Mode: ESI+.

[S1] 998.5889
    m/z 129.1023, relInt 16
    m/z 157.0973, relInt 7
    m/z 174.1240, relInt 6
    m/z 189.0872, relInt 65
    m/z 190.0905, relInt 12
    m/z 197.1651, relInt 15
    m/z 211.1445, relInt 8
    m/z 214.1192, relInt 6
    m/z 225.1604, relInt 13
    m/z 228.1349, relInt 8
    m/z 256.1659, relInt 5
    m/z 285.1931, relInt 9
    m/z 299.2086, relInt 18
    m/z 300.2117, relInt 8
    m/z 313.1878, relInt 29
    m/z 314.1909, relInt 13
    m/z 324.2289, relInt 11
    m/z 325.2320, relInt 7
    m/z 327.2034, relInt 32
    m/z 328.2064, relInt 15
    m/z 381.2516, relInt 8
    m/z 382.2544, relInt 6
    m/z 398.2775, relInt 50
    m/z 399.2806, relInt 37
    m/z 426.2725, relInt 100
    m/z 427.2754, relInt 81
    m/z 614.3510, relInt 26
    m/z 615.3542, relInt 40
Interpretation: Tentative composition C50H80N9O12+. Another ion of the same compound would help confirm this. RT 215 s.

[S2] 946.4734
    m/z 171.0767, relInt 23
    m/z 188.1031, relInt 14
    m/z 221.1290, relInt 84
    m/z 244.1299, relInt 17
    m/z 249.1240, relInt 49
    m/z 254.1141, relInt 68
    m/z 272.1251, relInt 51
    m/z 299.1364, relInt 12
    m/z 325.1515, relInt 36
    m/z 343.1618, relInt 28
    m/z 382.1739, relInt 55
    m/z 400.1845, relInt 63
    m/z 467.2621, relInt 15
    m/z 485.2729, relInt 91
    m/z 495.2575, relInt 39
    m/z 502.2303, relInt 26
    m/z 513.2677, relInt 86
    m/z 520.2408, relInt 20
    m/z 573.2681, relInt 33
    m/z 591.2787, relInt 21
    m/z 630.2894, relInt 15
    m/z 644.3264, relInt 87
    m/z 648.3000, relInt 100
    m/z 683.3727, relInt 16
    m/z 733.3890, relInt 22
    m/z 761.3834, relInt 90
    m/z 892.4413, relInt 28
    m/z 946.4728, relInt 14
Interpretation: Mass differences fit 3 H2O to 892.4413. Fragments with one fitting formula: 171.0767 C7H11N2O3+. RT 216 s.

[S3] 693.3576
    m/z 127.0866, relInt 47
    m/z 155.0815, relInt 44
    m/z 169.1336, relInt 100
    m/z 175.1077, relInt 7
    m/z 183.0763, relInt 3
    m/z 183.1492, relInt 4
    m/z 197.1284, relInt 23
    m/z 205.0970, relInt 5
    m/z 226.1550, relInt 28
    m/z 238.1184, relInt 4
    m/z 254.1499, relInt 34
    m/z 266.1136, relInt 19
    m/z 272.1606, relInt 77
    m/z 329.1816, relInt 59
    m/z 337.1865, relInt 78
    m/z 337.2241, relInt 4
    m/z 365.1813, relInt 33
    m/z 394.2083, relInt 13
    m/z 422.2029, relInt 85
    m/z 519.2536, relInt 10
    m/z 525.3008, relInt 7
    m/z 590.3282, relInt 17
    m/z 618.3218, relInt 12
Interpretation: Likely formula C31H48N8O10 ([M+H]+, ion C31H49N8O10+). RT 219 s.

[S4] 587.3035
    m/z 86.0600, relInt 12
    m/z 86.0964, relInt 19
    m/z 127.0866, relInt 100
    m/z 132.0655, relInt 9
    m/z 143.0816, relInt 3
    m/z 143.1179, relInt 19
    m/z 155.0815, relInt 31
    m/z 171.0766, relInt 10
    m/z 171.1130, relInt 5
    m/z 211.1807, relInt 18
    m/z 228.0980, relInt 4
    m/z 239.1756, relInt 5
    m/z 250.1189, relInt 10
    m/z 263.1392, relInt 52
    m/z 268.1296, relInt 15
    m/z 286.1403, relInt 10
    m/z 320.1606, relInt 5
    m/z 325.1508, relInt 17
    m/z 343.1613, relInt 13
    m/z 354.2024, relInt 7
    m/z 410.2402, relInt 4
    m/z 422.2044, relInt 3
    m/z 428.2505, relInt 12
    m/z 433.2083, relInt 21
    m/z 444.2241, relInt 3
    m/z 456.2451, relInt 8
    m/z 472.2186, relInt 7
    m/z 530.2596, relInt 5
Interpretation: Likely formula C25H42N6O10 ([M+H]+, ion C25H43N6O10+). A better scan would help confirm this. RT 219 s.

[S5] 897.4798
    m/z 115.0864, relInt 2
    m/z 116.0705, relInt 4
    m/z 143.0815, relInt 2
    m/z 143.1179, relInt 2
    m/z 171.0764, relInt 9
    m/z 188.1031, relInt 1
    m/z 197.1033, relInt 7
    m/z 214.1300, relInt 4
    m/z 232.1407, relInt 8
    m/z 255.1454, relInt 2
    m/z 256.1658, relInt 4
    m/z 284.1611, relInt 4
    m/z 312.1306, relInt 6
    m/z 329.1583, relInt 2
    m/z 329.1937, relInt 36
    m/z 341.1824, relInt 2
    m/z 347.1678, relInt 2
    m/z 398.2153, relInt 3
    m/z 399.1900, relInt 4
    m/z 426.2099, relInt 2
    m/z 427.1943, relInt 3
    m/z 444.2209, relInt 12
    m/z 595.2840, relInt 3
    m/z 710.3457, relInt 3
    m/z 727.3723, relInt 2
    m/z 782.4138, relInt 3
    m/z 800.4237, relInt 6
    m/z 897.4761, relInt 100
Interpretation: Fragments with one fitting formula: 171.0764 C7H11N2O3+, 143.0815 C6H11N2O2+, 116.0705 C5H10NO2+. RT 215 s.

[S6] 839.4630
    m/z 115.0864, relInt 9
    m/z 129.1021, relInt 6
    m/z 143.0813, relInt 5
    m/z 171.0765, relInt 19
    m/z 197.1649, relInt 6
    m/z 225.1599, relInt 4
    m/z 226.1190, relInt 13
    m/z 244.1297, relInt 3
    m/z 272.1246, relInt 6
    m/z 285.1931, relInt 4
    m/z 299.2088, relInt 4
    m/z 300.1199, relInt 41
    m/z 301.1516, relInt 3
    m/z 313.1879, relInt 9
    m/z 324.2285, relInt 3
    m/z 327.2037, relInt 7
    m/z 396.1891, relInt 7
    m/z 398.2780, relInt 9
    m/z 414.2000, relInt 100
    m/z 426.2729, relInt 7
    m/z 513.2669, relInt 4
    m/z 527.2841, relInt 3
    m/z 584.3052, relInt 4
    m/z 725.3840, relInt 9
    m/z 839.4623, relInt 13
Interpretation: Tentative composition C40H64N8NaO10+. Another ion of the same compound would help confirm this. RT 218 s.

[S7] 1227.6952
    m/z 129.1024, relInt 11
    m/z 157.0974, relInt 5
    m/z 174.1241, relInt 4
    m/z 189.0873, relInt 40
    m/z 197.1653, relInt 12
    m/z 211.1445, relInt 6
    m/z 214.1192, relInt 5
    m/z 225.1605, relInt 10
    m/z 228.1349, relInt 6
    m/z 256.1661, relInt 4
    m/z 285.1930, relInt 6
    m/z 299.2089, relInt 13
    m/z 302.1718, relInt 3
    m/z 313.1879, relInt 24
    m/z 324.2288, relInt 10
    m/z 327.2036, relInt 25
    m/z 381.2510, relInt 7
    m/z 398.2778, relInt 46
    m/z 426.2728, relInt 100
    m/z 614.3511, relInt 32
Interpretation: Likely formula C27H47N7O9 ([2M+H]+, ion C54H95N14O18+). Another ion of the same compound would help confirm this. RT 216 s.

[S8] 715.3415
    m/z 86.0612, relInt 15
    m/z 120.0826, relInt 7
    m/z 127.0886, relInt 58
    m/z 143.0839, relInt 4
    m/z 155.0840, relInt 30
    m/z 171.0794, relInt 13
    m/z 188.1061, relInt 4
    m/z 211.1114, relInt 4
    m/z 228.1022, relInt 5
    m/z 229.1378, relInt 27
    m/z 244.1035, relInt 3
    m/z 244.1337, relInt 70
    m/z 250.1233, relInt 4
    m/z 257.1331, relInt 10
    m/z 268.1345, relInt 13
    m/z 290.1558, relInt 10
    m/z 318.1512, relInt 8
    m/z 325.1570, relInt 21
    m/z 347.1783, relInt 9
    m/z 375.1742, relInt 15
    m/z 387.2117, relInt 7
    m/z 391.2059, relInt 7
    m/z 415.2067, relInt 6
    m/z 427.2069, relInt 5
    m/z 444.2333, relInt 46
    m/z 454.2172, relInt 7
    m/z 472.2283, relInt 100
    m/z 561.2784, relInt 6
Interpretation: Likely formula C33H46N8O10 ([M+H]+, ion C33H47N8O10+). A better scan would help confirm this. RT 215 s.

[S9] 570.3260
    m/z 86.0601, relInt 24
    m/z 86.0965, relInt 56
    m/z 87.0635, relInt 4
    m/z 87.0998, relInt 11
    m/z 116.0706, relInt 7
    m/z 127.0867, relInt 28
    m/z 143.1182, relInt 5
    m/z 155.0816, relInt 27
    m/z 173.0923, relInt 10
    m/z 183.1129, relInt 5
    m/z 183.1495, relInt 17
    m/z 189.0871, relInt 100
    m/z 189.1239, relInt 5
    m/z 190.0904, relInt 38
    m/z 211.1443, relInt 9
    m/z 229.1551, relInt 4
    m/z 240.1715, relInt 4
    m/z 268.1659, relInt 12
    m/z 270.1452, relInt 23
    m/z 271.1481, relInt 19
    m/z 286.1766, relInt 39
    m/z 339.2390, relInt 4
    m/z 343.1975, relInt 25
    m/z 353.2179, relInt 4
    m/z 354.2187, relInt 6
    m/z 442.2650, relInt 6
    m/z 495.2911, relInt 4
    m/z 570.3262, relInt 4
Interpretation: Likely formula C25H43N7O8 ([M+H]+, ion C25H44N7O8+). RT 218 s.

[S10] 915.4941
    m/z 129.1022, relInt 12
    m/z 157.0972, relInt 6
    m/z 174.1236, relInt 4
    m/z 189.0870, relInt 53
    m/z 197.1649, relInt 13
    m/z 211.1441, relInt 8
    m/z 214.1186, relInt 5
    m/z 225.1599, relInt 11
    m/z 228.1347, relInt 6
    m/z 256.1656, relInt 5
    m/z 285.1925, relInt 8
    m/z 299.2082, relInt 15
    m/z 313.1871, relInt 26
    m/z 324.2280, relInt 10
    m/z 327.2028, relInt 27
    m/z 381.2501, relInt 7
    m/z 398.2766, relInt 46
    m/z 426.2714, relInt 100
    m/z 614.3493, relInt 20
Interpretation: Fragments with one fitting formula: 157.0972 C7H13N2O2+, 129.1022 C6H13N2O+. RT 216 s.

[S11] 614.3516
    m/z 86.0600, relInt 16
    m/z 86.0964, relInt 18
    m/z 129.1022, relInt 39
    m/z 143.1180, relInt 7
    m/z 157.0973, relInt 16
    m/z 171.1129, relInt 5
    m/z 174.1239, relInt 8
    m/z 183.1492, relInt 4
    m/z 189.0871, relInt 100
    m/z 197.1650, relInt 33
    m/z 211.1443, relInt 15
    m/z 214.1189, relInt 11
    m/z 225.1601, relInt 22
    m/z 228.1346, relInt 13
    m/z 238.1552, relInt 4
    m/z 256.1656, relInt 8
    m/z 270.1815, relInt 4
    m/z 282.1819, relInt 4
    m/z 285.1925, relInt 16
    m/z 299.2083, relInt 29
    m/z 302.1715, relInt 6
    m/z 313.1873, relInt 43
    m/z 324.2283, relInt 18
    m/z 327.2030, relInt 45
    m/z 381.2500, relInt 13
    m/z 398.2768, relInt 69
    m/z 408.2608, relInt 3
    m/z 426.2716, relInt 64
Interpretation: Likely formula C27H47N7O9 ([M+H]+, ion C27H48N7O9+). RT 216 s.

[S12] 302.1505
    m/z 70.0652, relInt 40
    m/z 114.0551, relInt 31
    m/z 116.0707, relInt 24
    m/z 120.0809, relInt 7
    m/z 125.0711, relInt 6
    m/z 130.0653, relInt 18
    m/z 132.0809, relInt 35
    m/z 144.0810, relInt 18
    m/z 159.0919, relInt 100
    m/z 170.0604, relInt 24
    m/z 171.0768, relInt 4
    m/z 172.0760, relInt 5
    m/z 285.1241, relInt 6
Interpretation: Likely trp-pro, NC(Cc1c[nH]c2ccccc12)C(=O)N1CCCC1C(=O)O or a close isomer (C16H19N3O3, [M+H]+). Class: Carboxylic acids and derivatives. RT 215 s.
Chance of each structure for C16H19N3O3 [M+H]+: trp-pro, NC(Cc1c[nH]c2ccccc12)C(=O)N1CCCC1C(=O)O: 0.82; other: 0.18

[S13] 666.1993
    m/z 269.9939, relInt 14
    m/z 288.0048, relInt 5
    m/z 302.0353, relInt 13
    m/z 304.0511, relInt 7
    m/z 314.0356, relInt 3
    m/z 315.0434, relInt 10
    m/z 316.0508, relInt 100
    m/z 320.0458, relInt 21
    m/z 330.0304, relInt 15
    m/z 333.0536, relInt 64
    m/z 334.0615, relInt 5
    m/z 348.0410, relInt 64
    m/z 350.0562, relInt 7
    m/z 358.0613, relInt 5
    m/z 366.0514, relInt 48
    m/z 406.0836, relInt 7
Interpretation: Ranked ion formulas (unconfirmed): C25H36N3O18+ 0.15. RT 217 s.

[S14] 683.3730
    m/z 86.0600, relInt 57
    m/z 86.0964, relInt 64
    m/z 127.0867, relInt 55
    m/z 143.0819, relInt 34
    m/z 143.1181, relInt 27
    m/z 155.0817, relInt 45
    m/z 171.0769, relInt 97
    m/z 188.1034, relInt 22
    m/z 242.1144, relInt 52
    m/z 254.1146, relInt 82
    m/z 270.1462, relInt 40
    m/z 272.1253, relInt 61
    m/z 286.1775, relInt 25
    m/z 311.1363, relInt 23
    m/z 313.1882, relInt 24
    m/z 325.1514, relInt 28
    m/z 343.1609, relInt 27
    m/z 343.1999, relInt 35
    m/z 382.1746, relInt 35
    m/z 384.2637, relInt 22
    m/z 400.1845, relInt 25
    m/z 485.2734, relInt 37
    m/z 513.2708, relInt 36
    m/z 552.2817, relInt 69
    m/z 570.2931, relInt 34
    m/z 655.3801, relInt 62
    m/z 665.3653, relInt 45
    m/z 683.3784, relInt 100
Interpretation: Fragments with one fitting formula: 171.0769 C7H11N2O3+, 155.0817 C7H11N2O2+, 143.1181 C7H15N2O+, 143.0819 C6H11N2O2+, 127.0867 C6H11N2O+, 86.0964 C5H12N+, 86.0600 C4H8NO+. Commonly read as 86.0964 (leucine or isoleucine immonium), though other structures fit. RT 215 s.

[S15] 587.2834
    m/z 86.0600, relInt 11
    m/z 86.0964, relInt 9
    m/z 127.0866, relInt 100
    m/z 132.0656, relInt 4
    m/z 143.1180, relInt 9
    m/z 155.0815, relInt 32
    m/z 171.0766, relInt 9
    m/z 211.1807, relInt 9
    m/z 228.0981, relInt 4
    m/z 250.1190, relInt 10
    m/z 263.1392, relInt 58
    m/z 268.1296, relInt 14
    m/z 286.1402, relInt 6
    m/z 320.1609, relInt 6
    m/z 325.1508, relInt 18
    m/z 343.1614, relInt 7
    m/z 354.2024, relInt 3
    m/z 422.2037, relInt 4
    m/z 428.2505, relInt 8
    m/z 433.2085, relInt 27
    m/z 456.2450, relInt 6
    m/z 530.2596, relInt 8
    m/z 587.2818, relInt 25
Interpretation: Tentative composition C26H40N6NaO8+. Another ion of the same compound would help confirm this. RT 218 s.

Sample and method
Species: Burkholderia
Instrument: Orbitrap ID-X
Sample metadata: medium: 2S4G; method: Orbitrap ID-X LC-MS/MS; extract: butanol
Project: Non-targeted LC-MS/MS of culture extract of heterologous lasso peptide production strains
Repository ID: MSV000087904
